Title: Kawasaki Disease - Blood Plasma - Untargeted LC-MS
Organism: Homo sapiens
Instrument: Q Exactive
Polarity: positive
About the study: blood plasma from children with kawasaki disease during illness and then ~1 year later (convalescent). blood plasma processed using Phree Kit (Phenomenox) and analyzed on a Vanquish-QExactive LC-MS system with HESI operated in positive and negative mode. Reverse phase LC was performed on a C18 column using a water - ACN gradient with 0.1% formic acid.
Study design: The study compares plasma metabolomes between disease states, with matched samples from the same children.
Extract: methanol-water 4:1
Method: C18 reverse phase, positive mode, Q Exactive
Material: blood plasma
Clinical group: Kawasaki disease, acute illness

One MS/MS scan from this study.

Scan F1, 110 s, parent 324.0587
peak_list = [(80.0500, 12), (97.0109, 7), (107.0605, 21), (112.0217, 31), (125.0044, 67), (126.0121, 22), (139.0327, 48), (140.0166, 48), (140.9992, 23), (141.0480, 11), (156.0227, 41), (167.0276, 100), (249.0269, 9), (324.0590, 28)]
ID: Tentative composition C12H14N5O2S2+.
Annotated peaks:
- m/z 80.0500 C5H6N+
- m/z 97.0109 C5H5S+
- m/z 107.0605 C6H7N2+
- m/z 112.0217 C5H6NS+
- m/z 125.0044 C4H3N3S+•
- m/z 126.0121 C4H4N3S+ (C8H10N2O2S lost)
- m/z 139.0327 C6H7N2S+ (C6H7N3O2S lost)
- m/z 140.0166 C6H6NOS+ (C6H8N4OS lost)
- m/z 140.9992 C4H3N3OS+•
- m/z 141.0480 C6H9N2S+ (C6H5N3O2S lost)
- m/z 156.0227 C5H6N3OS+ (C7H8N2OS lost)
- m/z 167.0276 C7H7N2OS+ (C5H7N3OS lost)
- m/z 249.0269 C10H9N4S2+ (C2H5NO2 lost)
- m/z 324.0590 C12H14N5O2S2+ precursor
